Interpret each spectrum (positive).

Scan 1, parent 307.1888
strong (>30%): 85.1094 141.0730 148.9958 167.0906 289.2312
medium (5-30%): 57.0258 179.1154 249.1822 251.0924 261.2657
Composition C18H27O4+; not identified further. This scan alone may not settle the call. Much of the strong signal is not assigned to this ion. Elutes at 43.4 min.

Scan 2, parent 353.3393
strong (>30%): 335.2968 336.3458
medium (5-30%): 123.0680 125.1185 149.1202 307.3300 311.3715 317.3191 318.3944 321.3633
Composition C23H45O2+; not identified further. This scan alone may not settle the call. Elutes at 43.5 min.

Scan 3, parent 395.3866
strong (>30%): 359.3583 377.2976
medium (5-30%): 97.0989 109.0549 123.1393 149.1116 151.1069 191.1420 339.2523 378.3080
Composition C26H51O2+; not identified further. This scan alone may not settle the call. Much of the strong signal is not assigned to this ion. Elutes at 43.6 min.

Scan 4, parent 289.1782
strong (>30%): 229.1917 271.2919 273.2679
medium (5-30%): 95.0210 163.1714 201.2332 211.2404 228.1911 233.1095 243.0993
Ion formula probably C18H25O3+. This scan alone may not settle the call. Much of the strong signal is not assigned to this ion. Elutes at 44.0 min.

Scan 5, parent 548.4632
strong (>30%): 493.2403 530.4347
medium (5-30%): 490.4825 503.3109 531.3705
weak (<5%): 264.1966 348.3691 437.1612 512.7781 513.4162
Ion formula probably C34H62NO4+. This scan alone may not settle the call. Much of the strong signal is not assigned to this ion. Elutes at 44.0 min.

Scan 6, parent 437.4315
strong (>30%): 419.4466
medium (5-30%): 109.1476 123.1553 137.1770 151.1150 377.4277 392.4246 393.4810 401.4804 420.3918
Composition C29H57O2+; not identified further. This scan alone may not settle the call. Much of the strong signal is not assigned to this ion. Elutes at 44.2 min.

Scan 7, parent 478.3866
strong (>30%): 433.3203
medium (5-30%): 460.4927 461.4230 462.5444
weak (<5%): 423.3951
Ion formula probably C29H52NO4+. This scan alone may not settle the call. Elutes at 44.3 min.

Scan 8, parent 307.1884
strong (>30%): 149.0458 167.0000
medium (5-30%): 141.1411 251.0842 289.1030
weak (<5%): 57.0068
Composition C18H27O4+; not identified further. This scan alone may not settle the call. Much of the strong signal is not assigned to this ion. Elutes at 44.4 min.

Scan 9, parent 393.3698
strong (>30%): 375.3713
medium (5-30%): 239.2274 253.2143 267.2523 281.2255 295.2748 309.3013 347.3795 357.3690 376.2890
Composition C26H49O2+; not identified further. This scan alone may not settle the call. Much of the strong signal is not assigned to this ion. Elutes at 44.5 min.

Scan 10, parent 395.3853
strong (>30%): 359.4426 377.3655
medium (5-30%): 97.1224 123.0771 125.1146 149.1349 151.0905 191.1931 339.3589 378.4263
Composition C26H51O2+; not identified further. This scan alone may not settle the call. Much of the strong signal is not assigned to this ion. Elutes at 44.6 min.

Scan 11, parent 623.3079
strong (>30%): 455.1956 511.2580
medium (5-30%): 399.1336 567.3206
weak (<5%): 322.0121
Formula candidates: C38H43N2O6+ (score 0.18, explains 100%). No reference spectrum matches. Elutes at 44.7 min.

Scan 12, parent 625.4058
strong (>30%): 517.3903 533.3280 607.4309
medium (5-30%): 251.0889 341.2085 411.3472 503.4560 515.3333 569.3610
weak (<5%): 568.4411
Ion formula probably C38H57O7+. Another ion of the same compound would help confirm this. Much of the strong signal is not assigned to this ion. Elutes at 44.8 min.

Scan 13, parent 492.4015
strong (>30%): 149.0224 [C8H5O3+]
medium (5-30%): 109.1002 [C8H13+] 150.8642 158.1053 198.9623 214.8290 242.2823 [C16H36N+] 308.3280 331.1046 474.4306
Ion formula probably C30H54NO4+. Elutes at 44.9 min.

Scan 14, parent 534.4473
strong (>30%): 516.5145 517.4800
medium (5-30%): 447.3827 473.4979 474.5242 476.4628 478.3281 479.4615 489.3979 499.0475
Ion formula probably C33H60NO4+. This scan alone may not settle the call. Much of the strong signal is not assigned to this ion. Elutes at 44.9 min.

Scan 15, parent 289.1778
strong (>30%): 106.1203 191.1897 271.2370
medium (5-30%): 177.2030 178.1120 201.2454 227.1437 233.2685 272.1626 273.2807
Ion formula probably C18H25O3+. This scan alone may not settle the call. Much of the strong signal is not assigned to this ion. Elutes at 45.0 min.

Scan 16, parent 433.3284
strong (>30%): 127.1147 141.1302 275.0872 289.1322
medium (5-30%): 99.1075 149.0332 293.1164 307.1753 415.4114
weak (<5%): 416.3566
Composition C27H45O4+; not identified further. This scan alone may not settle the call. Much of the strong signal is not assigned to this ion. Elutes at 45.3 min.

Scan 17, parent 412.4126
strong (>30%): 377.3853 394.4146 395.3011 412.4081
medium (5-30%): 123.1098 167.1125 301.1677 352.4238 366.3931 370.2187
Ion formula probably C26H54NO2+. This scan alone may not settle the call. Much of the strong signal is not assigned to this ion. Elutes at 45.4 min.

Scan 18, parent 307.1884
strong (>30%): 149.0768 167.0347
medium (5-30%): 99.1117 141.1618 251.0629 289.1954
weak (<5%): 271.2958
Composition C18H27O4+; not identified further. This scan alone may not settle the call. Much of the strong signal is not assigned to this ion. Elutes at 45.5 min.

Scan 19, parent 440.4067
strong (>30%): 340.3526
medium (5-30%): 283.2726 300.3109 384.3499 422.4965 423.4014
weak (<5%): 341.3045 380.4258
Composition C27H54NO3+; not identified further. This scan alone may not settle the call. Much of the strong signal is not assigned to this ion. Elutes at 45.6 min.

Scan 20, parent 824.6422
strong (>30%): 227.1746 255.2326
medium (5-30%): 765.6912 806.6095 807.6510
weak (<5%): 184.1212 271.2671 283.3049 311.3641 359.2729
Composition C44H90NO12+; not identified further. This scan alone may not settle the call. Elutes at 45.9 min.

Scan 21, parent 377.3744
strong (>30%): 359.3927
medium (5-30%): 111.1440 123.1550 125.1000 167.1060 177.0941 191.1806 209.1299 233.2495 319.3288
Ion formula probably C26H49O+. This scan alone may not settle the call. Elutes at 46.0 min.

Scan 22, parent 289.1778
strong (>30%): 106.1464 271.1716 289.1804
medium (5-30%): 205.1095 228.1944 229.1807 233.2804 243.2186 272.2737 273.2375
No formula scored well. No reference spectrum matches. Elutes at 46.2 min.

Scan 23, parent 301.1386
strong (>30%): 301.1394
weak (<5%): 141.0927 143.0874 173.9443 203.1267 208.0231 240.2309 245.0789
Ion formula probably C16H22NaO4+. This scan alone may not settle the call. Elutes at 46.2 min.

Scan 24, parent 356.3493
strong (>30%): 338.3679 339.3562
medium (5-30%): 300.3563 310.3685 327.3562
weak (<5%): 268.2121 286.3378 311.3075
Composition C22H46NO2+; not identified further. This scan alone may not settle the call. Much of the strong signal is not assigned to this ion. Elutes at 46.3 min.

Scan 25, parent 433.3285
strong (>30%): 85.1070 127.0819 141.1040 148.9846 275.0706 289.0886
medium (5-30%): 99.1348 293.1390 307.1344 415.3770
Ion formula probably C27H45O4+. This scan alone may not settle the call. Much of the strong signal is not assigned to this ion. Elutes at 46.5 min.

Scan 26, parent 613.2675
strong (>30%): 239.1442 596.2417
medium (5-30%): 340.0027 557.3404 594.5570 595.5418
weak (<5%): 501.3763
Mass differences fit NH3 to 596.2417. Formula candidates: C34H40F3N2O3S+ (score 0.14, explains 63%). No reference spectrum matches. Elutes at 46.5 min.

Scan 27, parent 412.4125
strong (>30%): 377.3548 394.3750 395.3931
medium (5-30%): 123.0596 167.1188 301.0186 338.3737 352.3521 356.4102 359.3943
Ion formula probably C26H54NO2+. This scan alone may not settle the call. Much of the strong signal is not assigned to this ion. Elutes at 46.5 min.

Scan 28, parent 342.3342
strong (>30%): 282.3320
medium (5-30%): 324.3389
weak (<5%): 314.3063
Ion formula probably C21H44NO2+. Much of the strong signal is not assigned to this ion. Elutes at 46.6 min.

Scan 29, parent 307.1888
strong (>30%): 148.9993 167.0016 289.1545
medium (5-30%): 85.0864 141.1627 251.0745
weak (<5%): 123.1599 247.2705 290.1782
Composition C18H27O4+; not identified further. This scan alone may not settle the call. Much of the strong signal is not assigned to this ion. Elutes at 46.7 min.

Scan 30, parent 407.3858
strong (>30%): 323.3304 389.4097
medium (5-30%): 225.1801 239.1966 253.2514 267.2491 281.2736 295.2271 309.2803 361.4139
Composition C27H51O2+; not identified further. This scan alone may not settle the call. Much of the strong signal is not assigned to this ion. Elutes at 46.8 min.

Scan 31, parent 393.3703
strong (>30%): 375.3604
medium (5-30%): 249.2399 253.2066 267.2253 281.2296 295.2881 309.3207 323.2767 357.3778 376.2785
Tentatively the lipid FA 26:2 (C26H48O2, [M+H]+). Elutes at 46.8 min.

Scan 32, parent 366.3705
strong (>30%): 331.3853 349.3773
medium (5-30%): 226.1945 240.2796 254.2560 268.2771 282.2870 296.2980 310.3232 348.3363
Composition C24H48NO+; not identified further. This scan alone may not settle the call. Much of the strong signal is not assigned to this ion. Elutes at 46.8 min.

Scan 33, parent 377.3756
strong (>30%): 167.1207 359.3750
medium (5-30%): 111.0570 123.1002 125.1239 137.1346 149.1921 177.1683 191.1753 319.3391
Ion formula probably C26H49O+. This scan alone may not settle the call. Much of the strong signal is not assigned to this ion. Elutes at 47.1 min.

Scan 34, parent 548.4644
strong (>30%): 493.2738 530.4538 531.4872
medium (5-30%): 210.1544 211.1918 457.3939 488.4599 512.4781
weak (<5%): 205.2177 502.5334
Ion formula probably C34H62NO4+. Much of the strong signal is not assigned to this ion. Elutes at 47.2 min.

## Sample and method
Source: Homo sapiens
Acquired on: LTQ Orbitrap Velos
Extract: MPLEx chloroform phase (lipids)
Treatment: icMERS-CoV infection
Material: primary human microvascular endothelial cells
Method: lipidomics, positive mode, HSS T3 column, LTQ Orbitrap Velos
Time: 48 h
Study: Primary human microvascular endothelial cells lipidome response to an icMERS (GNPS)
